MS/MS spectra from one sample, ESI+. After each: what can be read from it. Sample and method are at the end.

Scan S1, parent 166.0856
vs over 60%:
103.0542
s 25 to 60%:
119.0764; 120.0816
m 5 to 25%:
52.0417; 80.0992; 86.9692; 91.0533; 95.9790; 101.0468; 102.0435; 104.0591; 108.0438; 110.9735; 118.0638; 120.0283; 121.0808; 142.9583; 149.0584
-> Ion formula probably C9H12NO2+. A better scan would help confirm this. tR 41 s.
Chance of each structure for C9H11NO2 [M+H]+: Phenylalanine, NC(Cc1ccccc1)C(=O)O, p=0.17 | not listed, p=0.83
Peaks: 120.0816 C8H10N+ loss of CH2O2 | 108.0438 C6H6NO+ loss of C3H6O | 103.0542 C8H7+ loss of CH5NO2 | 91.0533 C7H7+ loss of C2H5NO2

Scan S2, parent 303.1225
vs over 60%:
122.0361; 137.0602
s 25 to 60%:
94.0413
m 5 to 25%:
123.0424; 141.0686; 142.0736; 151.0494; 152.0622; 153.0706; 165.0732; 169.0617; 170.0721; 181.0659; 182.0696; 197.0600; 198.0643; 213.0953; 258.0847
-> Likely formula C17H18O5 ([M+H]+, ion C17H19O5+). tR 156 s.
Peaks: 197.0600 C13H9O2+ | 181.0659 C13H9O+ | 170.0721 C12H10O+• | 153.0706 C12H9+ | 152.0622 C12H8+• | 137.0602 C8H9O2+ | 122.0361 C7H6O2+• | 94.0413 C6H6O+•

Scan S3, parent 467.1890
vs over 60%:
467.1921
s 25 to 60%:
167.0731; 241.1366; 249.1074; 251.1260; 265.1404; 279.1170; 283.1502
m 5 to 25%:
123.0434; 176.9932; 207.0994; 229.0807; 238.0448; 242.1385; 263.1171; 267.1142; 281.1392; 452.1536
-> Composition C21H32NaO10+; not identified further. This ion alone may not settle the call. tR 166 s.

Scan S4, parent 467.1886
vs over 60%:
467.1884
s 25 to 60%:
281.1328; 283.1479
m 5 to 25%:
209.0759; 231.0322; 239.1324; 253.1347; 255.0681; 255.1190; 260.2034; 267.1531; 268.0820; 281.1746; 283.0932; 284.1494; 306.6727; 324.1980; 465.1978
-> Composition C21H32NaO10+; not identified further. This ion alone may not settle the call. tR 169 s.

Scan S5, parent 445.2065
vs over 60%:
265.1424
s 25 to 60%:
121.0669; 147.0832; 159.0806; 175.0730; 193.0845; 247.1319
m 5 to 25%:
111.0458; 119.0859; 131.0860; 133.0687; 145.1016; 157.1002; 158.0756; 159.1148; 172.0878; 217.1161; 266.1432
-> Composition C21H33O10+; not identified further. A better scan would help confirm this. tR 171 s.

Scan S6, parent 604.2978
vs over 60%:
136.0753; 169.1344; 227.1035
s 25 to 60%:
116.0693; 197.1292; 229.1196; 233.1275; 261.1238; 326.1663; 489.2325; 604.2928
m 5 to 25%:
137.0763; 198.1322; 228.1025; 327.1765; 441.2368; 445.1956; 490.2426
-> [M+H]+ of C29H41N5O9; probably beta-casochemotide-1, CC(C)C(NC(=O)C1CCCN1C(=O)C(N)Cc1ccc(O)cc1)C(=O)NC(CCC(=O)O)C(=O)N1CCCC1C(=O)O or a near isomer. tR 172 s.
Chance of each structure for C29H41N5O9 [M+H]+: beta-casochemotide-1, CC(C)C(NC(=O)C1CCCN1C(=O)C(N)Cc1ccc(O)cc1)C(=O)NC(CCC(=O)O)C(=O)N1CCCC1C(=O)O, p=0.73 | not listed, p=0.27
Peaks: 604.2928 C29H42N5O9+ precursor | 489.2325 C24H33N4O7+ | 327.1765 C12H27N2O8+ | 261.1238 C14H17N2O3+ | 233.1275 C13H17N2O2+ | 229.1196 C10H17N2O4+ | 228.1025 C14H14NO2+ | 227.1035 C10H15N2O4+ | 197.1292 C10H17N2O2+ | 169.1344 C9H17N2O+ | 136.0753 C8H10NO+

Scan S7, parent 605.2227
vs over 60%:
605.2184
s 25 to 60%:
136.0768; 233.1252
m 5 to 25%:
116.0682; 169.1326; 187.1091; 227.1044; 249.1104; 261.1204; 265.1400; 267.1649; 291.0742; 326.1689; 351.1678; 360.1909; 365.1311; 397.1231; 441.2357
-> Likely formula C28H38O13 ([M+Na]+, ion C28H38NaO13+). A better scan would help confirm this. tR 173 s.
Chance of each structure for C28H38O13 [M+Na]+: Lyoniresinol 9'-glucoside, COc1cc(C2c3c(cc(OC)c(O)c3OC)CC(CO)C2COC2OC(CO)C(O)C(O)C2O)cc(OC)c1O, p=0.30 | 5,5'-Dimethoxylariciresinol 4-O-glucoside, COc1cc(CC2COC(c3cc(OC)c(OC4OC(CO)C(O)C(O)C4O)c(OC)c3)C2CO)cc(OC)c1O, p=0.16 | Tortoside B (Manglieside E), COc1cc(C2OCC(Cc3cc(OC)c(OC4OC(CO)C(O)C(O)C4O)c(OC)c3)C2CO)cc(OC)c1O, p=0.08 | Lyoniresinol 9-glucoside, COc1cc(C2c3c(cc(OC)c(O)c3OC)CC(COC3OC(CO)C(O)C(O)C3O)C2CO)cc(OC)c1O, p=0.04 | COc1cc(C2c3cc(OC)c(OC4OC(CO)C(O)C(O)C4O)c(OC)c3CC(CO)C2CO)cc(OC)c1O, p=0.03 | not listed, p=0.39
Peaks: 605.2184 C28H38NaO13+ precursor | 397.1231 C20H22NaO7+ | 365.1311 C11H25O13+ | 265.1400 C13H22NaO4+ | 249.1104 C12H18NaO4+ | 227.1044 C13H16NaO2+ | 187.1091 C11H16NaO+

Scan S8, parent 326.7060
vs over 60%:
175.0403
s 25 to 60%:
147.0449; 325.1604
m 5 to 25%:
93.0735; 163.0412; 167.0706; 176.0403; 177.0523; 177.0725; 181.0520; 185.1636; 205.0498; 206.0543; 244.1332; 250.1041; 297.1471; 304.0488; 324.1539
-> No confident match or formula. tR 181 s.

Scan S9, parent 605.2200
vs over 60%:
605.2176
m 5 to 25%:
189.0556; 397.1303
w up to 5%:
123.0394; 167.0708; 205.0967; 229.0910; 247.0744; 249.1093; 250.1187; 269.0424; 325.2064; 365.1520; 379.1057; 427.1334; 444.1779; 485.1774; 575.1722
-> Ion formula probably C28H38NaO13+. A better scan would help confirm this. tR 184 s.
Chance of each structure for C28H38O13 [M+Na]+: Lyoniresinol 9'-glucoside, COc1cc(C2c3c(cc(OC)c(O)c3OC)CC(CO)C2COC2OC(CO)C(O)C(O)C2O)cc(OC)c1O, p=0.21 | not listed, p=0.79
Peaks: 605.2176 C28H38NaO13+ precursor | 575.1722 C26H32NaO13+ loss of C2H6 | 427.1334 C21H24NaO8+ | 397.1303 C13H26NaO12+ | 269.0424 C13H10NaO5+ | 249.1093 C12H18NaO4+ | 229.0910 C7H17O8+ | 189.0556 C11H9O3+ | 167.0708 C9H11O3+

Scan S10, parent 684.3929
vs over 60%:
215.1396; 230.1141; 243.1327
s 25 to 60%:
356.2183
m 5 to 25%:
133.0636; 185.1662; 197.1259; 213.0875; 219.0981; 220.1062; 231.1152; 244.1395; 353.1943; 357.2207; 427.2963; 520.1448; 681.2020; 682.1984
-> Likely formula C31H53N7O10 ([M+H]+, ion C31H54N7O10+). Likely class: Carboxylic acids and derivatives. tR 186 s.
Peaks: 427.2963 C26H39N2O3+ | 244.1395 C9H18N5O3+ | 215.1396 C10H19N2O3+ | 197.1259 C8H15N5O+• | 133.0636 C7H7N3+•

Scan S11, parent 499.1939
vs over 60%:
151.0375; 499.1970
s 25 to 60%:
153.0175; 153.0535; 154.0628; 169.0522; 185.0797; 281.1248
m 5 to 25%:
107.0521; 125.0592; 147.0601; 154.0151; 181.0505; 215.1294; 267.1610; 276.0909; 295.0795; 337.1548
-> Ion formula probably C25H32NaO9+. This ion alone may not settle the call. tR 186 s.
Peaks: 499.1970 C25H32NaO9+ precursor | 281.1248 C11H21O8+ | 185.0797 C9H13O4+ | 181.0505 C9H9O4+ | 154.0628 C8H10O3+• | 153.0535 C8H9O3+ | 153.0175 C7H5O4+ | 151.0375 C6H8NaO3+ | 125.0592 C7H9O2+

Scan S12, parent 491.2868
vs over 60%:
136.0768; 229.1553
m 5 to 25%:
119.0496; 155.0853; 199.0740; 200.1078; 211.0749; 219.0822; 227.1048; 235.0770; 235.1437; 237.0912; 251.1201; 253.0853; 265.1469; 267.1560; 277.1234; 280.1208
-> Low-mass fragments fit 155.0853 C12H11+. tR 187 s.

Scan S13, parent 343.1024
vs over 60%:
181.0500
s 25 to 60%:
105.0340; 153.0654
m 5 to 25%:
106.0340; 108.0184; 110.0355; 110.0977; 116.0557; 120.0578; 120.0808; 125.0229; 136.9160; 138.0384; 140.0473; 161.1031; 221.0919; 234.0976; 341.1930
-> Neutral losses: C6H10O5 to 181.0500. Low-mass fragments fit 120.0808 C8H10N+, 108.0184 C4H2N3O+. tR 189 s.

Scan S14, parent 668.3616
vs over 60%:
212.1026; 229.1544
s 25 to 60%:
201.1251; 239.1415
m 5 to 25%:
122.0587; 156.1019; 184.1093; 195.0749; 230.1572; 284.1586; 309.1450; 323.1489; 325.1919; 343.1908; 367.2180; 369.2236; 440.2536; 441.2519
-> Likely formula C30H49N7O10 ([M+H]+, ion C30H50N7O10+). A better scan would help confirm this. tR 190 s.
Peaks: 440.2536 C25H34N3O4+ | 325.1919 C20H25N2O2+ | 229.1544 C11H21N2O3+ | 212.1026 C9H14N3O3+ | 201.1251 C12H15N3+• | 156.1019 C8H14NO2+ | 122.0587 C5H6N4+•

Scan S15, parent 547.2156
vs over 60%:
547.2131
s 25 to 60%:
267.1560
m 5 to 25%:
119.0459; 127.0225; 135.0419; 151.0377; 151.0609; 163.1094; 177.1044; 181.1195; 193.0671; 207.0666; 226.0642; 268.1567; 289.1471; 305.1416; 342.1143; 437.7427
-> Ion formula probably C26H36NaO11+. This ion alone may not settle the call. tR 196 s.

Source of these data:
Species named by the depositors: Homo sapiens
Mass spectrometer: maXis
Preparation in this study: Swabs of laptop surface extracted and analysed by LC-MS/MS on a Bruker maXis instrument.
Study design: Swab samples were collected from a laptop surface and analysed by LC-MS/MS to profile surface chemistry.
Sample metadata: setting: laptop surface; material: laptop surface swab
Project: laptop v3
Tags: Laptop
MassIVE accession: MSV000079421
